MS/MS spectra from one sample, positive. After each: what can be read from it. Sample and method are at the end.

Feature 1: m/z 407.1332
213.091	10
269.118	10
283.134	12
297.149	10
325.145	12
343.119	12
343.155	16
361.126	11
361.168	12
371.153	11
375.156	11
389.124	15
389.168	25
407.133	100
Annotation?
Unassigned. Retention 4.8 min.

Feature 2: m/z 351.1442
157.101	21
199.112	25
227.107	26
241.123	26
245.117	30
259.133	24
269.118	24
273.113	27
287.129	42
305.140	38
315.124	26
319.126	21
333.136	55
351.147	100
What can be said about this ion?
Mass differences fit 2 H2O to 315.124, CH2O2 to 305.140, CH2O2 + H2O to 287.129. Fragments with one fitting formula: 157.101 C12H13+. Retention 4.8 min.

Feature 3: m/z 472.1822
313.108	51	C18H17O5+
331.119	52	C18H19O6+
359.112	67	C19H19O7+
373.125	53
377.122	66	C19H21O8+ (loss of C2H9NO3)
391.136	100
401.167	57	C18H27NO9+•
405.114	47
409.150	48	C20H25O9+ (loss of CH5NO2)
419.125	77
419.183	55
423.126	47
437.138	91
437.188	48
What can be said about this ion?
Composition C21H30NO11+; not identified further. Retention 4.9 min.

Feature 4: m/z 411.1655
241.123	66	C16H17O2+
263.089	91
269.118	67	C17H17O3+
273.113	68	C16H17O4+
287.129	72	C17H19O4+
301.144	63	C18H21O4+
315.124	79	C18H19O5+ (loss of C2H8O4)
329.139	88	C19H21O5+ (loss of CH6O4)
333.135	68	C18H21O6+ (loss of C2H6O3)
347.113	66	C18H19O7+ (loss of C2H8O2)
347.150	73	C19H23O6+ (loss of CH2O2 + H2O)
375.144	77	C20H23O7+ (loss of 2 H2O)
393.159	100
411.169	89	C20H27O9+ (precursor)
Annotation?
C20H27O9+; most likely C20H26O9 as [M+H]+. No structure assigned. Retention 4.9 min.

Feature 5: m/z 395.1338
215.107	17	C14H15O2+
257.118	17	C16H17O3+
271.097	16	C16H15O4+
271.133	15	C17H19O3+
299.128	19	C18H19O4+ (loss of CH4O5)
313.144	21
317.140	17	C18H21O5+ (loss of CH2O4)
331.118	16	C18H19O6+ (loss of CH2O2 + H2O)
331.155	22
349.129	16	C18H21O7+ (loss of CH2O2)
359.150	25
377.123	18	C19H21O8+ (loss of H2O)
377.162	32
395.132	100	C19H23O9+ (precursor)
Annotation?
C19H23O9+; most likely C19H22O9 as [M+H]+. No structure assigned. Retention 5.0 min.

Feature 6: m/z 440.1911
285.113	27
299.129	33	C18H19O4+
313.144	31	C19H21O4+
327.123	26	C19H19O5+
341.139	37	C20H21O5+ (loss of CH9NO4)
345.134	31	C19H21O6+ (loss of C2H9NO3)
359.150	58	C20H23O6+ (loss of CH7NO3)
363.147	25
377.116	25
377.164	34
387.144	65	C21H23O7+ (loss of 2 H2O + NH3)
405.116	30
405.158	100
423.172	52
What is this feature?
C21H30NO9+; most likely C21H26O9 as [M+NH4]+. No structure assigned. Retention 5.0 min.

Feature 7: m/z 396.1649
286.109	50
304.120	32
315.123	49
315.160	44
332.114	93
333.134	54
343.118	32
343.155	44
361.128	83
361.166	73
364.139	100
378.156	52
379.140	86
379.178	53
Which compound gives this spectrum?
Mass differences fit CH4O to 364.139, H2O + NH3 to 361.128. Ranked ion formulas (unconfirmed): C19H26NO8+ (score 0.83, explains 72%). Assuming C19H26NO8+: main product ions: 379.140 C19H23O8+, 378.156 C19H24NO7+, 364.139 C18H22NO7+, 361.128 C19H21O7+, 343.118 C19H19O6+, 333.134 C18H21O6+, 332.114 C17H18NO6+, 315.123 C18H19O5+, 286.109 C16H16NO4+. Retention 5.1 min.

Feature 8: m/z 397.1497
227.107	39	C15H15O2+
259.097	36	C15H15O4+
273.113	55	C16H17O4+
287.128	39	C17H19O4+
291.123	38	C16H19O5+
301.107	46	C17H17O5+ (loss of C2H8O4)
315.123	46	C18H19O5+ (loss of CH6O4)
319.118	43	C17H19O6+ (loss of C2H6O3)
333.134	58	C18H21O6+ (loss of CH2O2 + H2O)
351.144	41	C18H23O7+ (loss of CH2O2)
361.128	40	C19H21O7+ (loss of 2 H2O)
361.165	35
379.137	83
397.149	100	C19H25O9+ (precursor)
Which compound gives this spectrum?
C19H25O9+; most likely C19H24O9 as [M+H]+. No structure assigned. Retention 5.1 min.

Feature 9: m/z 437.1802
211.112	59	C15H15O+
253.122	58	C17H17O2+
267.139	64	C18H19O2+
281.118	62
299.129	59	C18H19O4+
313.144	72	C19H21O4+
341.140	60	C20H21O5+ (loss of C2H8O4)
355.155	66	C21H23O5+ (loss of CH6O4)
359.152	69
373.171	62
401.164	72
405.166	57
419.121	61
419.180	100
Identity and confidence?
Best ion formula, uncertain: C22H29O9+. Retention 5.2 min.
Possible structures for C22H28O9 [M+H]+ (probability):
  holocanthone, CC(=O)OC1C(=O)OC2CC3C(C)=CC(=O)C(O)C3(C)C3C4(O)OCC23C1C(C)C4O, p=0.37
  something else, p=0.63

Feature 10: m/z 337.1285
157.101	23	C12H13+
173.096	23	C12H13O+
203.107	28	C13H15O2+
231.102	34	C14H15O3+
231.138	23	C15H19O2+
245.117	28	C15H17O3+ (loss of C2H4O4)
259.134	22	C16H19O3+ (loss of CH2O4)
273.113	31	C16H17O4+ (loss of CH2O2 + H2O)
273.149	39
291.124	32	C16H19O5+ (loss of CH2O2)
301.144	32
319.118	35	C17H19O6+ (loss of H2O)
319.156	46
337.128	100	C17H21O7+ (precursor)
Best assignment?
Composition C17H21O7+; not identified further. Retention 5.2 min.

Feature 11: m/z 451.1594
295.134	9	C19H19O3+
299.129	8	C18H19O4+
327.124	11	C19H19O5+
341.140	9	C20H21O5+
355.155	9	C21H23O5+ (loss of CH4O5)
369.174	9
373.127	10
387.140	12
405.153	8
415.141	8	C22H23O8+ (loss of 2 H2O)
419.133	10	C21H23O9+ (loss of CH4O)
433.142	16
433.205	10
451.160	100	C22H27O10+ (precursor)
What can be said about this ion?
Best ion formula, uncertain: C22H27O10+. Retention 5.2 min.

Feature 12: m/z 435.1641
119.086	8	C9H11+
283.133	8	C18H19O3+
311.128	9	C19H19O4+
325.144	8	C20H21O4+
329.139	9	C19H21O5+
339.124	7	C20H19O5+ (loss of C2H8O4)
353.139	10	C21H21O5+ (loss of CH6O4)
357.132	9	C20H21O6+ (loss of C2H6O3)
371.150	12	C21H23O6+ (loss of CH2O2 + H2O)
389.160	11	C21H25O7+ (loss of CH2O2)
399.140	10
403.144	9
417.155	20	C22H25O8+ (loss of H2O)
435.165	100	C22H27O9+ (precursor)
What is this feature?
Best ion formula, uncertain: C22H27O9+. A better scan would help confirm this. Retention 5.3 min.

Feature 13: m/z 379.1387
241.123	13	C16H17O2+
255.139	16	C17H19O2+
269.118	13	C17H17O3+
269.154	13
273.113	14	C16H17O4+
287.129	13	C17H19O4+ (loss of C2H4O4)
297.149	13
315.124	19	C18H19O5+ (loss of CH2O2 + H2O)
315.160	21
333.134	15	C18H21O6+ (loss of CH2O2)
343.155	17
361.129	21	C19H21O7+ (loss of H2O)
361.167	22
379.138	100	C19H23O8+ (precursor)
Best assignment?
Composition C19H23O8+; not identified further. Retention 5.3 min.

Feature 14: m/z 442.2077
287.129	41
315.123	40	C18H19O5+
329.139	53	C19H21O5+
343.155	53	C20H23O5+ (loss of CH9NO4)
347.112	55	C18H19O7+ (loss of C3H13NO2)
347.150	44	C19H23O6+ (loss of C2H9NO3)
361.128	62	C19H21O7+ (loss of C2H11NO2)
361.166	53	C20H25O6+ (loss of CH7NO3)
379.136	58
389.122	52
389.161	76	C21H25O7+ (loss of 2 H2O + NH3)
407.133	100
407.172	92	C21H27O8+ (loss of H2O + NH3)
425.135	56
Best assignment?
Composition C21H32NO9+; not identified further. Retention 5.3 min.

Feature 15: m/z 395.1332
229.123	19	C15H17O2+
257.117	19	C16H17O3+
271.133	27	C17H19O3+
285.149	17
289.144	18	C17H21O4+
299.128	17	C18H19O4+ (loss of CH4O5)
303.124	16	C17H19O5+ (loss of C2H4O4)
313.144	22
317.140	20	C18H21O5+ (loss of CH2O4)
331.155	33
349.166	17
359.150	26
377.162	32
395.132	100	C19H23O9+ (precursor)
Annotation?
C19H23O9+; most likely C19H22O9 as [M+H]+. No structure assigned. Retention 5.4 min.

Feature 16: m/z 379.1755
227.107	48	C15H15O2+
241.123	46	C16H17O2+
255.102	43
273.113	49	C16H17O4+
287.129	50	C17H19O4+ (loss of C3H8O3)
297.149	43	C19H21O3+ (loss of CH6O4)
301.108	47	C17H17O5+ (loss of C3H10O2)
315.124	66	C18H19O5+ (loss of C2H8O2)
315.160	70	C19H23O4+ (loss of CH2O2 + H2O)
333.134	54	C18H21O6+ (loss of C2H6O)
343.155	57	C20H23O5+ (loss of 2 H2O)
361.128	75
361.167	82
379.177	100	C20H27O7+ (precursor)
Annotation?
C20H27O7+; most likely C20H26O7 as [M+H]+. No structure assigned. Retention 5.4 min.

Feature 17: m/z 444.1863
285.113	33	C17H17O4+
303.123	46	C17H19O5+
317.139	37	C18H21O5+
331.118	52	C18H19O6+
345.133	44	C19H21O6+ (loss of CH9NO4)
349.128	51	C18H21O7+ (loss of C2H9NO3)
363.144	64	C19H23O7+ (loss of CH7NO3)
377.123	40	C19H21O8+ (loss of CH9NO2)
381.155	50	C19H25O8+ (loss of CH5NO2)
391.139	64	C20H23O8+ (loss of 2 H2O + NH3)
391.177	35
395.132	40
409.146	100
427.156	36
What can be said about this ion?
C20H30NO10+; most likely C20H26O10 as [M+NH4]+. No structure assigned. Retention 5.4 min.

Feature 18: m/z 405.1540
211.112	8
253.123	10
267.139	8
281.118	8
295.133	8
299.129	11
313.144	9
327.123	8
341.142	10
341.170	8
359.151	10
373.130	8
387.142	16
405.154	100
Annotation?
Likely calcium adduct ion: CaC15H29N2O8+. Retention 5.5 min.

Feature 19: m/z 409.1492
257.118	17	C16H17O3+
271.133	15	C17H19O3+
285.113	16	C17H17O4+
285.148	15	C18H21O3+
299.128	15	C18H19O4+
303.123	14	C17H19O5+
327.159	16
331.118	17	C18H19O6+ (loss of C2H6O3)
331.156	14	C19H23O5+ (loss of CH2O4)
345.134	17	C19H21O6+ (loss of CH2O2 + H2O)
345.171	16
391.132	18
391.183	18
409.148	100	C20H25O9+ (precursor)
Annotation?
C20H25O9+; most likely C20H24O9 as [M+H]+. No structure assigned. Retention 5.5 min.

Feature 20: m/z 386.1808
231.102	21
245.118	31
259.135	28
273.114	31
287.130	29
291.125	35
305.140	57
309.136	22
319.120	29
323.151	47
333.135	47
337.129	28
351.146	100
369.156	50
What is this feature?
C18H28NO8+; most likely C18H24O8 as [M+NH4]+. No structure assigned. Retention 5.5 min.

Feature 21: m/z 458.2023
257.117	40
299.129	41	C18H19O4+
303.123	43
317.139	49	C18H21O5+
327.124	41	C19H19O5+
331.155	39	C19H23O5+
345.134	51	C19H21O6+
359.150	49	C20H23O6+ (loss of CH9NO4)
363.145	51	C19H23O7+ (loss of C2H9NO3)
377.163	58
391.141	59	C20H23O8+ (loss of CH9NO2)
405.154	89	C21H25O8+ (loss of 2 H2O + NH3)
409.154	43
423.169	100
What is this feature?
C21H32NO10+; most likely C21H28O10 as [M+NH4]+. No structure assigned. Retention 5.5 min.

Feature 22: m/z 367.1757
173.096	63	C12H13O+
215.108	65	C14H15O2+
229.122	66	C15H17O2+
243.102	71
261.113	72	C15H17O4+
275.129	68	C16H19O4+ (loss of C3H8O3)
289.108	79	C16H17O5+ (loss of C3H10O2)
303.123	82	C17H19O5+ (loss of C2H8O2)
303.160	91	C18H23O4+ (loss of CH2O2 + H2O)
321.134	73	C17H21O6+ (loss of C2H6O)
331.155	85	C19H23O5+ (loss of 2 H2O)
349.128	100
349.166	83	C19H25O6+ (loss of H2O)
367.178	71	C19H27O7+ (precursor)
Best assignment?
C19H27O7+; most likely C19H26O7 as [M+H]+. No structure assigned. Retention 5.6 min.

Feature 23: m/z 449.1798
157.101	38	C12H13+
173.096	38	C12H13O+
269.117	41	C17H17O3+
307.133	38	C20H19O3+
311.128	38	C19H19O4+
325.144	43	C20H21O4+
343.156	39	C20H23O5+
353.140	42	C21H21O5+ (loss of C2H8O4)
367.154	37	C22H23O5+ (loss of CH6O4)
371.150	59	C21H23O6+ (loss of C2H6O3)
385.165	49	C22H25O6+ (loss of CH2O2 + H2O)
403.177	43	C22H27O7+ (loss of CH2O2)
413.154	57
431.172	100	C23H27O8+ (loss of H2O)
Identity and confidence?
C23H29O9+; most likely C23H28O9 as [M+H]+. No structure assigned. Retention 5.7 min.

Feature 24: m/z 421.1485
241.123	8	C16H17O2+
255.138	8	C17H19O2+
297.113	8	C18H17O4+
297.149	9	C19H21O3+
315.123	9	C18H19O5+
325.144	8	C20H21O4+ (loss of CH4O5)
329.139	8	C19H21O5+ (loss of C2H4O4)
339.160	8
343.155	10	C20H23O5+ (loss of CH2O4)
357.171	12
385.165	10
403.138	13	C21H23O8+ (loss of H2O)
403.183	16
421.148	100	C21H25O9+ (precursor)
Best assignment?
Best ion formula, uncertain: C21H25O9+. A better scan would help confirm this. Retention 5.8 min.

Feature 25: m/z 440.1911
285.113	27
299.128	35	C18H19O4+
327.124	27	C19H19O5+
331.155	25	C19H23O5+
345.134	40	C19H21O6+ (loss of C2H9NO3)
359.150	43	C20H23O6+ (loss of CH7NO3)
373.127	26	C20H21O7+ (loss of CH9NO2)
377.158	45
387.139	45
387.190	30	C18H29NO8+•
391.139	32	C20H23O8+ (loss of CH7NO)
405.151	100
405.194	35
423.163	61
Identity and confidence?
Composition C21H30NO9+; not identified further. Retention 5.9 min.

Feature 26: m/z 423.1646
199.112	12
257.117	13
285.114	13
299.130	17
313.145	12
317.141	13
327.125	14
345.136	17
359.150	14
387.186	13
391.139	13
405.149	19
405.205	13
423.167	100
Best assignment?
C21H27O9+; most likely C21H26O9 as [M+H]+. No structure assigned. Retention 6.0 min.

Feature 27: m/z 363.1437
197.133	12	C15H17+
229.123	12	C15H17O2+
243.139	13	C16H19O2+
257.117	13	C16H17O3+
271.134	14	C17H19O3+ (loss of C2H4O4)
285.149	13	C18H21O3+ (loss of CH2O4)
299.129	15	C18H19O4+ (loss of CH2O2 + H2O)
299.165	22
317.139	18	C18H21O5+ (loss of CH2O2)
317.176	14
327.160	19
345.134	18	C19H21O6+ (loss of H2O)
345.171	26
363.143	100	C19H23O7+ (precursor)
Best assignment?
C19H23O7+; most likely C19H22O7 as [M+H]+. No structure assigned. Retention 6.0 min.

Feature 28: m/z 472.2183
299.128	36
313.144	42	C19H21O4+
317.139	39
341.139	37	C20H21O5+
345.134	37	C19H21O6+
359.149	63	C20H23O6+
373.165	45	C21H25O6+ (loss of CH9NO4)
377.163	59
387.144	39	C21H23O7+ (loss of CH11NO3)
391.179	51
405.159	45
419.170	57	C22H27O8+ (loss of 2 H2O + NH3)
437.186	100
455.197	34
What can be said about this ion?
C22H34NO10+; most likely C22H30O10 as [M+NH4]+. No structure assigned. Retention 6.1 min.

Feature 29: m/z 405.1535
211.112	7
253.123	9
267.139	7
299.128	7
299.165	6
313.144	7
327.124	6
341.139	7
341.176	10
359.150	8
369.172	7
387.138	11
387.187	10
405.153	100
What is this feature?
Likely calcium adduct ion: CaC15H29N2O8+. Retention 6.1 min.

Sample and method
Source given for the study: environmental samples
MS platform: Q Exactive
Study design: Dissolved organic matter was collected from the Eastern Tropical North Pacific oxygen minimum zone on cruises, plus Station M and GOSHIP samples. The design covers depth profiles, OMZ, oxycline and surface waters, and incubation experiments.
Extract: solid phase extraction (PPL), methanol
Material: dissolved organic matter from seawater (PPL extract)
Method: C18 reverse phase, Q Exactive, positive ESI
Title: Lab ETNP 2017 and 2018
